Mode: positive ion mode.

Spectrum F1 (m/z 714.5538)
- Vs >60%: 262.2529 [C18H32N+]
- M 5-25%: 516.4786 [C34H62NO2+ loss of C6H14O7] 263.2563 534.4892 [C34H64NO3+ loss of C6H12O6] 280.2641 [C18H34NO+] 250.2529 [C17H32N+] 517.4819 535.4927 696.5425 [C40H74NO8+ loss of H2O] 504.4785 [C33H62NO2+] 518.4920 [C34H64NO2+ loss of C6H12O7] 272.2588 [C16H34NO2+]
- W <5%: 233.2262 [C17H29+] 245.2269 697.5449 281.2670 251.2561 505.4819
Annotation: Tentatively the lipid HexCer 34:2;O3 (C40H75NO9, [M+H]+). Confidence 0.53. RT 10.0 min.

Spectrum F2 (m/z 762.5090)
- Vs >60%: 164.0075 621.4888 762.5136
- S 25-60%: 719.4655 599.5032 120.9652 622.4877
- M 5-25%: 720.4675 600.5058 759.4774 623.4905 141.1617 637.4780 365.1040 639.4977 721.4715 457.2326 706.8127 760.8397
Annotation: Losses from the precursor: C2H8NO4P to 621.4888. Small ions: 141.1617 C10H21+. No formula scored well. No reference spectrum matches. RT 11.4 min.

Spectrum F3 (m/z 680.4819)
- Vs >60%: 607.3937 [C38H56O4P+ loss of C4H11N] 551.3285 [C34H48O4P+ loss of C8H19N] 495.2667 [C30H40O4P+ loss of C12H27N]
- S 25-60%: 663.4545 [C42H64O4P+ loss of NH3] 552.3344 608.3936 496.2690
- M 5-25%: 664.4628 677.7868 678.1286 677.4614 609.3992 439.2071 [C26H32O4P+] 678.4648 440.2092 553.3361 497.2691 665.4633
- W <5%: 552.2772 363.1713 678.6852 678.7963
Annotation: [M+NH4]+ of C42H63O4P, probably Tris(2,4-di-tert-butylphenyl)phosphate, CC(C)(C)c1ccc(OP(=O)(Oc2ccc(C(C)(C)C)cc2C(C)(C)C)Oc2ccc(C(C)(C)C)cc2C(C)(C)C)c(C(C)(C)C)c1. Likely class: Organic phosphoric acids and derivatives. Confidence 0.74. RT 11.8 min.
Ranked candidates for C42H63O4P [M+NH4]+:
0.74 Tris(2,4-di-tert-butylphenyl)phosphate, CC(C)(C)c1ccc(OP(=O)(Oc2ccc(C(C)(C)C)cc2C(C)(C)C)Oc2ccc(C(C)(C)C)cc2C(C)(C)C)c(C(C)(C)C)c1
0.26 none of these

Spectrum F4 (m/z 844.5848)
- Vs >60%: 844.5829 [C49H83NO8P+ precursor]
- M 5-25%: 184.0740
- W <5%: 621.4155 117.0914 [C6H13O2+] 737.5120 [C42H74O8P+ loss of C7H9N] 679.4566 505.3299 447.2898 389.2544 175.1322 [C9H19O3+] 738.5002 795.5378 [C48H76O7P+ loss of CH7NO] 563.3867 157.1019 [C12H13+] 765.0396 190.9028 302.2050 506.3376 [C29H49NO4P+] 445.2768 313.2019 [C17H29O5+] 157.1247 429.2947
Annotation: Tentative composition C49H83NO8P+. This scan alone may not settle the call. Confidence 0.71. RT 10.5 min.

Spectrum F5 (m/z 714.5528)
- Vs >60%: 262.2529 [C18H32N+]
- S 25-60%: 516.4789 [C34H62NO2+ loss of C6H14O7]
- M 5-25%: 263.2578 534.4904 [C34H64NO3+ loss of C6H12O6] 280.2638 [C18H34NO+] 517.4819 250.2543 [C17H32N+] 535.4906 [C38H63O+ loss of C2H13NO8] 696.5482 518.4916 [C34H64NO2+ loss of C6H12O7] 504.4801 [C33H62NO2+] 272.2567 [C16H34NO2+]
- W <5%: 505.4817 233.2278 [C17H29+] 575.5040 [C37H67O4+ loss of C3H9NO5] 697.5463 245.2251 264.2594 251.2557 281.2685
Annotation: Tentatively the lipid HexCer 34:2;O3 (C40H75NO9, [M+H]+). Confidence 0.53. RT 9.9 min.

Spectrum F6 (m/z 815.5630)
- Vs >60%: 815.5626 [C45H81N2NaO7P+ precursor]
- M 5-25%: 184.0727 813.5152
- W <5%: 505.3373 117.0911 [C6H13O2+] 621.4240 447.2967 563.3849 389.2515 157.1034 679.4598 175.1315 [C9H19O3+] 186.1255 331.2094 796.5541 795.5422 99.0806 [C6H11O+] 735.9965 689.6366
Annotation: Tentative composition C45H81N2NaO7P+. This ion alone may not settle the call. Confidence 0.55. RT 10.4 min.

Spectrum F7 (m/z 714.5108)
- Vs >60%: 573.4880 [C37H65O4+ loss of C2H8NO4P]
- S 25-60%: 574.4913 712.4764 712.1437
- M 5-25%: 712.8087 575.4954 712.4225
- W <5%: 304.2653 [C20H34NO+] 313.2777 95.0841 [C7H11+] 239.2345 711.4177 335.2625 573.3791 123.1180 712.9656 282.2743 261.2227 240.2436 595.4878 163.1486
Annotation: Tentative composition C39H73NO8P+. This ion alone may not settle the call. Confidence 0.53. RT 11.1 min.

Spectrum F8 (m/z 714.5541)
- Vs >60%: 262.2530 [C18H32N+]
- M 5-25%: 516.4794 [C34H62NO2+ loss of C6H14O7] 263.2564 534.4896 [C34H64NO3+ loss of C6H12O6] 280.2640 [C18H34NO+] 250.2528 [C17H32N+] 517.4827 535.4927 696.5430 [C40H74NO8+ loss of H2O] 518.4919 [C34H64NO2+ loss of C6H12O7] 504.4792 [C33H62NO2+] 272.2584 [C16H34NO2+]
- W <5%: 233.2262 [C17H29+] 697.5471 245.2268 281.2669 505.4822 264.2610 519.4984
Annotation: Tentatively the lipid HexCer 34:2;O3 (C40H75NO9, [M+H]+). Confidence 0.53. RT 9.9 min.

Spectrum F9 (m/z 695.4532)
- Vs >60%: 177.0544 [C10H9O3+]
- M 5-25%: 145.0282 [C9H5O2+] 178.0577
- W <5%: 693.4647
Annotation: Tentative composition C42H63O8+. Confidence 0.64. RT 10.6 min.
Ranked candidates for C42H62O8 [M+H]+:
0.19 COc1cc(C=CC(=O)OCCCCCCCCCCCCCCCCCCCCCCOC(=O)C=Cc2ccc(O)c(OC)c2)ccc1O
0.05 CCCCCCCCCCCCCCCCCCCCCC(OC(=O)C=Cc1ccc(O)c(OC)c1)OC(=O)C=Cc1ccc(O)c(OC)c1
0.76 none of these

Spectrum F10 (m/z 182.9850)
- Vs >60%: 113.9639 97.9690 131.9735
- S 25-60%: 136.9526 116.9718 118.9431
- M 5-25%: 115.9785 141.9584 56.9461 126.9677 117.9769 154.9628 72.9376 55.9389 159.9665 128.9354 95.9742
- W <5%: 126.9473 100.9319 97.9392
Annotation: Reads as inorganic or metal-containing ion. Confidence 0.80. RT 13.4 min.

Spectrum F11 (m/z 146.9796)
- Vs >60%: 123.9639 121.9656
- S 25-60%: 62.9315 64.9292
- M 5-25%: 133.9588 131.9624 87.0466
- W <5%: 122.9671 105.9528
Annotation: Reads as inorganic or metal-containing ion. Confidence 0.80. RT 13.1 min.

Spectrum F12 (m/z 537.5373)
- Vs >60%: 282.2781 [C18H36NO+]
- M 5-25%: 299.3062 [C18H39N2O+] 283.2816 281.2950 [C18H37N2+]
- W <5%: 300.3103 537.5445 535.3333 203.0514 284.2845
Annotation: [M+H]+ of C34H68N2O2; a weak lead is N-[2-(hexadecanoylamino)ethyl]hexadecanamide, CCCCCCCCCCCCCCCC(=O)NCCNC(=O)CCCCCCCCCCCCCCC or something close to it. Likely class: Fatty Acyls. Confidence 0.68. RT 12.0 min.
Ranked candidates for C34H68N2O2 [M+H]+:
0.68 N-[2-(hexadecanoylamino)ethyl]hexadecanamide, CCCCCCCCCCCCCCCC(=O)NCCNC(=O)CCCCCCCCCCCCCCC
0.32 none of these

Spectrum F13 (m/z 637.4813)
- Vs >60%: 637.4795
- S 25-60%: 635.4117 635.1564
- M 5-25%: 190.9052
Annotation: Composition C39H66NaO5+; not identified further. This ion alone may not settle the call. RT 11.3 min.

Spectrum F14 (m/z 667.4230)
- Vs >60%: 177.0543 [C10H9O3+]
- M 5-25%: 145.0284 [C9H5O2+] 178.0581
Annotation: Tentative composition C40H59O8+. Confidence 0.73. RT 10.2 min.

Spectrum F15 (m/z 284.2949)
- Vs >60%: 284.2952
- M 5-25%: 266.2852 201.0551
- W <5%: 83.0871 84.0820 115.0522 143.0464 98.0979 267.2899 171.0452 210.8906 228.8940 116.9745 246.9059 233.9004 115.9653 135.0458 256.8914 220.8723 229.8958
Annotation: Likely formula C18H37NO ([M+H]+, ion C18H38NO+). RT 9.8 min.

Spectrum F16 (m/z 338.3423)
- Vs >60%: 135.1171 [C10H15+] 338.3425 [C22H44NO+ precursor] 97.1018 [C7H13+]
- S 25-60%: 83.0863 [C6H11+] 149.1324 [C11H17+ loss of C11H27NO] 121.1017 [C9H13+] 303.3060 [C22H39+ loss of H2O + NH3] 95.0859 [C7H11+] 114.0914 [C6H12NO+] 321.3156 [C22H41O+ loss of NH3] 111.0805 [C7H11O+] 100.0762 [C5H10NO+] 107.0860 [C8H11+] 142.1228 [C8H16NO+ loss of C14H28] 128.1064 [C7H14NO+] 97.0655 [C6H9O+] 125.0967 [C8H13O+] 111.1165 [C8H15+] 163.1480 [C12H19+ loss of C10H25NO] 109.1011 [C8H13+] 139.1114 [C9H15O+ loss of C13H29N] 153.1276 [C10H17O+ loss of C12H27N]
Annotation: Tentatively the lipid FA 22:1 amide (C22H43NO, [M+H]+). Confidence 0.98. RT 9.7 min.

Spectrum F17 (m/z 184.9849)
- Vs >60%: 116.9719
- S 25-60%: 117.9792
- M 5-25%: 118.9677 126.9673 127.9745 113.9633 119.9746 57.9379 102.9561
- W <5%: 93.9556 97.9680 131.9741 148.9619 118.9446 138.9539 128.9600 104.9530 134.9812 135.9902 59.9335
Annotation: Reads as inorganic or metal-containing ion. Confidence 0.80. RT 13.2 min.

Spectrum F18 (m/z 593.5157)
- Vs >60%: 313.2740 [C19H37O3+] 337.2744 [C21H37O3+]
- M 5-25%: 314.2766 575.5012 [C37H67O4+ loss of H2O] 338.2774 263.2372 [C18H31O+] 95.0857 [C7H11+] 123.1172 [C9H15+] 576.5046 245.2259 [C18H29+] 257.2497 [C16H33O2+] 137.1335 [C10H17+]
- W <5%: 239.2366 [C16H31O+] 81.0697 [C6H9+] 109.1006 175.1491 121.1033 147.1197 315.2807 339.2830 133.1015 163.1491
Annotation: Tentative composition C37H69O5+. RT 10.6 min.

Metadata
Source given for the study: food metagenome
Acquired on: maXis
Run details: method: C18 RP-UHPLC, positive mode, Bruker maXis Impact; material: eggplant; food type: Eggplant_raw; setting: food; extract: ethanol
Project: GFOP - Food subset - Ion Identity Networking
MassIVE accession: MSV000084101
